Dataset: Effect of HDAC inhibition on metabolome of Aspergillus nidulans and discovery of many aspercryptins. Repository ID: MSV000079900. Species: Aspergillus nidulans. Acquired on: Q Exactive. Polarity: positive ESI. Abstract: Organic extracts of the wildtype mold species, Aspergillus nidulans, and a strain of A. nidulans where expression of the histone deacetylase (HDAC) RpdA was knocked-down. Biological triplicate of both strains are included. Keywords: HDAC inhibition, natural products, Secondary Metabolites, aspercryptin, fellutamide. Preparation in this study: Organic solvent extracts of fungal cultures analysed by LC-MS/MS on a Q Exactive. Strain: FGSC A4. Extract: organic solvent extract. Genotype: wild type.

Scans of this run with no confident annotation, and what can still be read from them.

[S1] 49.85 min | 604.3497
72.0815: 41 "C4H10N+"
174.0551: 16 "C10H8NO2+"
199.1441: 19 "C10H19N2O2+"
219.1492: 42 "C13H19N2O+"
247.1441: 100 "C14H19N2O2+"
290.1498: 44 "C15H20N3O3+"
316.1654: 22 "C17H22N3O3+"
338.1499: 15 "C19H20N3O3+"
346.2125: 22 "C19H28N3O3+"
437.2183: 27 "C24H29N4O4+"
Annotation?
Tentatively Nidulanin A, C=CC(C)(C)Nc1ccccc1C(=O)CC1NC(=O)C(C(C)C)NC(=O)C(C(C)C)NC(=O)C(Cc2ccccc2)NC1=O or a related isomer (C34H45N5O5, [M+H]+). Class: Carboxylic acids and derivatives. Confidence 0.51.
Structure candidates for C34H45N5O5 [M+H]+, most likely first: Nidulanin A, C=CC(C)(C)Nc1ccccc1C(=O)CC1NC(=O)C(C(C)C)NC(=O)C(C(C)C)NC(=O)C(Cc2ccccc2)NC1=O, p=0.39; C=CC(C)(C)Nc1ccccc1C(=O)CC1NC(=O)C(Cc2ccccc2)NC(=O)C(C(C)C)NC(=O)C(C(C)C)NC1=O, p=0.16; other, p=0.45

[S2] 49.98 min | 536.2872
72.0815: 47 "C4H10N+"
120.0810: 22 "C8H10N+"
174.0550: 25 "C10H8NO2+"
199.1441: 23 "C10H19N2O2+"
219.1491: 62 "C13H19N2O+"
247.1440: 100 "C14H19N2O2+"
290.1497: 38 "C15H20N3O3+"
307.2633: 20
325.2738: 67
437.2181: 26 "C24H29N4O4+ loss of C5H9NO"
Best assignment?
Ion C29H38N5O5+, likely [M+H]+ of C29H37N5O5; structure open. Confidence 0.79.

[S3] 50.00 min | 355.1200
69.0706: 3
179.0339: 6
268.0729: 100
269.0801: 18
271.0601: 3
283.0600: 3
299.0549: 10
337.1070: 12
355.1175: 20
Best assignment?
Likely metal adduct ion. Confidence 0.54.

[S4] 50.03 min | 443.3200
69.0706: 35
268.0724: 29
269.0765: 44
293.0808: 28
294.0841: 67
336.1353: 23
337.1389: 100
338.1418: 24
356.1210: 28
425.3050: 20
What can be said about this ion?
Small ions: 69.0706 C5H9+.

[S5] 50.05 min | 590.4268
71.0863: 22 "C5H11+"
85.1018: 18 "C6H13+"
87.0447: 14 "C4H7O2+"
89.0603: 93
121.0651: 12 "C8H9O+"
133.0860: 100
165.0911: 22 "C10H13O2+"
177.1123: 32
247.2057: 25 "C17H27O+"
291.2318: 62 "C19H31O2+"
Annotation?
Tentatively CCCCCCCCCc1ccc(OCCOCCOCCOCCOCCOCCOCCOCCO)cc1 or a related isomer (C31H56O9, [M+NH4]+). Class: Phenol ethers. Confidence 0.52.
Structure candidates for C31H56O9 [M+NH4]+, most likely first: CCCCCCCCCc1ccc(OCCOCCOCCOCCOCCOCCOCCOCCO)cc1, p=0.30; CCCCCCC(C)(C)c1ccc(OCCOCCOCCOCCOCCOCCOCCOCCO)cc1, p=0.20; other, p=0.50

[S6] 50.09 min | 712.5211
89.0603: 18 "C4H9O2+"
133.0861: 15 "C6H13O3+"
177.1123: 4
307.2632: 14 "C20H35O2+"
325.2737: 100 "C20H37O3+"
326.2772: 5
Best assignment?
Ion C36H74NO12+, likely [M+NH4]+ of C36H70O12; structure open. Confidence 0.73.

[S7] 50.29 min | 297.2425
71.0862: 35 "C5H11+"
81.0705: 23 "C6H9+"
95.0860: 21 "C7H11+"
99.0808: 57 "C6H11O+"
147.1168: 32 "C11H15+"
163.1481: 18 "C12H19+"
165.1274: 17 "C11H17O+"
243.2106: 21 "C18H27+ loss of 3 H2O"
261.2211: 29 "C18H29O+ loss of 2 H2O"
279.2317: 100 "C18H31O2+ loss of H2O"
Identity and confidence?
Tentatively the lipid FA 18:2;O (C18H32O3, [M+H]+). Confidence 0.66.

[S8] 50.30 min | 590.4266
71.0862: 21 "C5H11+"
85.1018: 19 "C6H13+"
87.0447: 14 "C4H7O2+"
89.0603: 89
121.0651: 13 "C8H9O+"
133.0860: 100
165.0911: 24 "C10H13O2+"
177.1121: 28
247.2055: 26 "C17H27O+"
291.2316: 64 "C19H31O2+"
Annotation?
Tentatively CCCCCCCCCc1ccc(OCCOCCOCCOCCOCCOCCOCCOCCO)cc1 or a related isomer (C31H56O9, [M+NH4]+). Class: Phenol ethers. Confidence 0.52.
Structure candidates for C31H56O9 [M+NH4]+, most likely first: CCCCCCCCCc1ccc(OCCOCCOCCOCCOCCOCCOCCOCCO)cc1, p=0.30; CCCCCCC(C)(C)c1ccc(OCCOCCOCCOCCOCCOCCOCCOCCO)cc1, p=0.20; other, p=0.50
